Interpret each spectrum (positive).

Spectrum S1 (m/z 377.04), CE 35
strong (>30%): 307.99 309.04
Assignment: Likely inorganic or metal-containing ion. A better scan would help confirm this. Elutes at 1818 s.

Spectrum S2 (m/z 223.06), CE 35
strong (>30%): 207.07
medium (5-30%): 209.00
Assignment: Likely siloxane background ion. A better scan would help confirm this. Elutes at 1735 s.

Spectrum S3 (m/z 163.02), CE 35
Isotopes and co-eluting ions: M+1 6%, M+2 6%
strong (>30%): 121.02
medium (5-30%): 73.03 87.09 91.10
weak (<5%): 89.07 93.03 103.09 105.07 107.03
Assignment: Likely inorganic or metal-containing ion. A better scan would help confirm this. Elutes at 1790 s.

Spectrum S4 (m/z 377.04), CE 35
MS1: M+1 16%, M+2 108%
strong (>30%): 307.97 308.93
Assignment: Likely inorganic or metal-containing ion. A better scan would help confirm this. Elutes at 1808 s.

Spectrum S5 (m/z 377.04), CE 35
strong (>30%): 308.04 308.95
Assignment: Likely inorganic or metal-containing ion. A better scan would help confirm this. Elutes at 1807 s.

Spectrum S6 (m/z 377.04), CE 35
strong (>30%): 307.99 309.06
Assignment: Likely inorganic or metal-containing ion. A better scan would help confirm this. Elutes at 1820 s.

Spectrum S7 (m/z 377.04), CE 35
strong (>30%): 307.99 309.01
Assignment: Likely inorganic or metal-containing ion. A better scan would help confirm this. Elutes at 1810 s.

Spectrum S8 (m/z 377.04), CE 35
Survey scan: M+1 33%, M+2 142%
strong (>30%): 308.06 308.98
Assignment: Likely inorganic or metal-containing ion. Elutes at 1816 s.

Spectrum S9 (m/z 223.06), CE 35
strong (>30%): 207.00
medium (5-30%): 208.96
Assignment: Likely siloxane background ion. A better scan would help confirm this. Elutes at 1738 s.

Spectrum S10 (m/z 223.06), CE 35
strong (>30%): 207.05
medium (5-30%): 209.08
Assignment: Likely siloxane background ion. A better scan would help confirm this. Elutes at 1743 s.

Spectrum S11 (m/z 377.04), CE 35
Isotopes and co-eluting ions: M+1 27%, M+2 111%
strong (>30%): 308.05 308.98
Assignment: Likely inorganic or metal-containing ion. A better scan would help confirm this. Elutes at 1811 s.

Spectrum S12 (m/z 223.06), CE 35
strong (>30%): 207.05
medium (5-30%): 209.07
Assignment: Likely siloxane background ion. A better scan would help confirm this. Elutes at 1745 s.

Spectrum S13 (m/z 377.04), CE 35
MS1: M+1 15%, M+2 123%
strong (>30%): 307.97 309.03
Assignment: Likely inorganic or metal-containing ion. A better scan would help confirm this. Elutes at 1813 s.

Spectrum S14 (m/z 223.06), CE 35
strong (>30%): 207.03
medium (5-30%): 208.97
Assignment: Likely siloxane background ion. A better scan would help confirm this. Elutes at 1737 s.

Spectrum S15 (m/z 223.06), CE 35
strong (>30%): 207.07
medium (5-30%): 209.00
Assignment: Likely siloxane background ion. A better scan would help confirm this. Elutes at 1747 s.

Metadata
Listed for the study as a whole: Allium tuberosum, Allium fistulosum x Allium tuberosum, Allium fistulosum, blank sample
Acquired on: LTQ-FT (Thermo Fisher Scientific)
This injection: cultivar: Kinumidori; organism: Allium tuberosum; tissue: leaf
Study: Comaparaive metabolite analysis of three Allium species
